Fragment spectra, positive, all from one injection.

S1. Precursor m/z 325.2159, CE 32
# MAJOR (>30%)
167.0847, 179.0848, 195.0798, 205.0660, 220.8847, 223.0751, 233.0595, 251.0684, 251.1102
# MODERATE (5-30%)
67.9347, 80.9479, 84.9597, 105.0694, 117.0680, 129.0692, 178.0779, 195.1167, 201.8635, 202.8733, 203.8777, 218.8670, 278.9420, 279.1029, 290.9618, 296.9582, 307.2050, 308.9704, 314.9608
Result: Small ions: 105.0694 C8H9+. The spectrum may be mixed. RT 13.6 min.

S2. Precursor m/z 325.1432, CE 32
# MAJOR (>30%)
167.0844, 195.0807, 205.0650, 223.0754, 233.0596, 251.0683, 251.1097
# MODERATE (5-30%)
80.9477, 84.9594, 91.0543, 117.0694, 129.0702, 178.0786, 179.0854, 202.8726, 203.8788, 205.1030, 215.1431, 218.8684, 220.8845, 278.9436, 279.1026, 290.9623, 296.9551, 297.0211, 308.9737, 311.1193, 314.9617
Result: Likely formula C20H20O4 ([M+H]+, ion C20H21O4+). The spectrum may be mixed. RT 13.6 min.

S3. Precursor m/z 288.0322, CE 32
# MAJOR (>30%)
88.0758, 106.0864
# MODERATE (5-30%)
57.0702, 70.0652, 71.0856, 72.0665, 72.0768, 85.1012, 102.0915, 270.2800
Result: Small ions: 85.1012 C6H13+, 71.0856 C5H11+, 70.0652 C4H8N+, 57.0702 C4H9+. The spectrum may be mixed. RT 13.6 min.

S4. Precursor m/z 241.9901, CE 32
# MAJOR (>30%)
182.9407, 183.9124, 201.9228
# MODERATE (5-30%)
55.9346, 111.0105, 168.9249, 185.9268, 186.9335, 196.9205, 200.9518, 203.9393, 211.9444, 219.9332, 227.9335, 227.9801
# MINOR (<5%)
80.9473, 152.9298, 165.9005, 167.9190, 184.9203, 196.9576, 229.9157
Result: Likely inorganic or metal-containing ion. (p = 0.80) The spectrum may be mixed. RT 13.6 min.

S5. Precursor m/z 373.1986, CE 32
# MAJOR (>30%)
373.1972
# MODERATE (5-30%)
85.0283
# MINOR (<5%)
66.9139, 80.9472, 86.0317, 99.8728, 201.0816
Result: Small ions: 85.0283 C4H5O2+. RT 13.6 min.

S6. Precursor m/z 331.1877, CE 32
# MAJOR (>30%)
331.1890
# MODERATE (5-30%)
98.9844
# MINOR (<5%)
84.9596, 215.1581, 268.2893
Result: Best ion formula, uncertain: C18H28NaO4+. (p = 0.54). RT 13.6 min.

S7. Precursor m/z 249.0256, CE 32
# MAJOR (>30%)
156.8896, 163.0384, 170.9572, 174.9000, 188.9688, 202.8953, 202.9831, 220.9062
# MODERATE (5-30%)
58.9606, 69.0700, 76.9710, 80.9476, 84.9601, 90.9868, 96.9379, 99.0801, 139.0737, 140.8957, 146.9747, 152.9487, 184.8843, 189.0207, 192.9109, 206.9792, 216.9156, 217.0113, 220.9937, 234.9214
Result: Likely inorganic or metal-containing ion. (p = 0.80) The spectrum may be mixed. RT 13.6 min.

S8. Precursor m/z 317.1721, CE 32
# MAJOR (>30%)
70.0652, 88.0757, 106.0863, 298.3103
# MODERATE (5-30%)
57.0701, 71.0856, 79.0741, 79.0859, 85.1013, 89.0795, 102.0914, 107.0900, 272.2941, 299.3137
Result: Small ions: 106.0863 C4H12NO2+, 102.0914 C5H12NO+, 88.0757 C4H10NO+, 85.1013 C6H13+, 71.0856 C5H11+, 70.0652 C4H8N+, 57.0701 C4H9+. The spectrum may be mixed. RT 13.6 min.

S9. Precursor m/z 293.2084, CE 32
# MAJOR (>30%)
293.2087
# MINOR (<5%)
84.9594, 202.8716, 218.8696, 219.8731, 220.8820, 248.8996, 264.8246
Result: Likely inorganic or metal-containing ion. (p = 0.80). RT 13.6 min.

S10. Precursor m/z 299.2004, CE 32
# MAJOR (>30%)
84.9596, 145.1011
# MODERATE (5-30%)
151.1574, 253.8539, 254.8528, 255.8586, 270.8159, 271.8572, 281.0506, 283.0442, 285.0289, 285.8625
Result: Best ion formula, uncertain: C20H27O2+. The spectrum may be mixed. RT 13.6 min.

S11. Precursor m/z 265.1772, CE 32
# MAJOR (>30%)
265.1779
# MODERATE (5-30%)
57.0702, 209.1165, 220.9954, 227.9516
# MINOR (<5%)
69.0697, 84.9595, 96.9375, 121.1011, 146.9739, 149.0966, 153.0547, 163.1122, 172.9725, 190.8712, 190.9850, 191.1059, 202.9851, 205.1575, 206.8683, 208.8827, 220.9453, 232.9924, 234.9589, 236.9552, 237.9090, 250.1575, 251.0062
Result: Best ion formula, uncertain: C14H26NaO3+. Another ion of the same compound would help confirm this. The spectrum may be mixed. RT 13.7 min.

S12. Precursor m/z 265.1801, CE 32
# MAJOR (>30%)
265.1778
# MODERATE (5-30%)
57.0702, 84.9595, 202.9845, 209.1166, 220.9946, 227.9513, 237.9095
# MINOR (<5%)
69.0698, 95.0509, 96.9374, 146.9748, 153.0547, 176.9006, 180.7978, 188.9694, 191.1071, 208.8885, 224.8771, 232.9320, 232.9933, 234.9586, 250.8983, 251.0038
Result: Mass differences fit C4H8 to 209.1166. Small ions: 153.0547 C8H9O3+, 69.0698 C5H9+, 57.0702 C4H9+. The spectrum may be mixed. RT 13.7 min.

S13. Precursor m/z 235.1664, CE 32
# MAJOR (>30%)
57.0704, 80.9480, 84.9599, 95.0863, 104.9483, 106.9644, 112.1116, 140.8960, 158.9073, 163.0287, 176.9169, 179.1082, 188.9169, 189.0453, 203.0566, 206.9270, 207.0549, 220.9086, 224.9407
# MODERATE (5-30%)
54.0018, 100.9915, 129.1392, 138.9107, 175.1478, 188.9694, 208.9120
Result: Small ions: 129.1392 C7H17N2+, 112.1116 C7H14N+, 57.0704 C4H9+. The spectrum may be mixed. RT 13.7 min.

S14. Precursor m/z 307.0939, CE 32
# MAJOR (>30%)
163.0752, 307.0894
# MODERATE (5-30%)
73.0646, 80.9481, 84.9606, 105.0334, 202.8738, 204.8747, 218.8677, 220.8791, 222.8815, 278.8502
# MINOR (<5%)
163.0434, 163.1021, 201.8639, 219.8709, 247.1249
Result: Candidate ion formulas, none certain: C12H20O7P+ (36% of fragment height). Small ions: 73.0646 C4H9O+. The spectrum may be mixed. RT 13.7 min.

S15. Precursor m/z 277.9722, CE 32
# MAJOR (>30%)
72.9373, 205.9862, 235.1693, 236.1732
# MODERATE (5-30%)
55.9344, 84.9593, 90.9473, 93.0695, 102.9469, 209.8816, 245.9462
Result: Likely inorganic or metal-containing ion. This scan alone may not settle the call. (p = 0.78). RT 13.7 min.

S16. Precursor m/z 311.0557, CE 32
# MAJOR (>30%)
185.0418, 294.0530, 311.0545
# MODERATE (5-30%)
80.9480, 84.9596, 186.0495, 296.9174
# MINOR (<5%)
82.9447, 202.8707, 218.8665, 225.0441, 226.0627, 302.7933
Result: Unassigned. The spectrum may be mixed. RT 13.7 min.

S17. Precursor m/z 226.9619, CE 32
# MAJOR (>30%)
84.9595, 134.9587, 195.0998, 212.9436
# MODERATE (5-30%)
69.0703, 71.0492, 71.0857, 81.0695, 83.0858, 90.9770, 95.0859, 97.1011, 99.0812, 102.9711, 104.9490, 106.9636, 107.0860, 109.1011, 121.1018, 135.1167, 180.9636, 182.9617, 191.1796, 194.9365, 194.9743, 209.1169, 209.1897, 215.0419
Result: Not annotated. The spectrum may be mixed. RT 13.7 min.

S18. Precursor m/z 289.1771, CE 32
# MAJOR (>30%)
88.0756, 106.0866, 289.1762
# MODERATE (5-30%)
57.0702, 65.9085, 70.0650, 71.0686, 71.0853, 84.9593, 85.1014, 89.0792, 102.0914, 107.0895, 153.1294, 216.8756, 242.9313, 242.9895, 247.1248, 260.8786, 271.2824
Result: Small ions: 106.0866 C4H12NO2+, 102.0914 C5H12NO+, 88.0756 C4H10NO+, 85.1014 C6H13+, 71.0853 C5H11+, 70.0650 C4H8N+, 57.0702 C4H9+. The spectrum may be mixed. RT 13.7 min.

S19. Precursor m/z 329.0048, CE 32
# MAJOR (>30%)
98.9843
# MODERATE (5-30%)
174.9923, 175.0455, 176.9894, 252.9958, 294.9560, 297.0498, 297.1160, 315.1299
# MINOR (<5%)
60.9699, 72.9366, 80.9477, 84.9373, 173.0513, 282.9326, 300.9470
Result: Likely inorganic or metal-containing ion. (p = 0.80). RT 13.7 min.

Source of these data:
Organism: Homo sapiens
Acquired on: Thermo Q Exactive HF-X Orbitrap
This injection: clinical group: normal semen quality; birth outcome: Not-live birth; material: seminal plasma; seminal quality: NSQ; chromatography: Reversed phase; Acquity UPLC HSS T3 C18 (100 x 2.1mm, 1.8um)
Project: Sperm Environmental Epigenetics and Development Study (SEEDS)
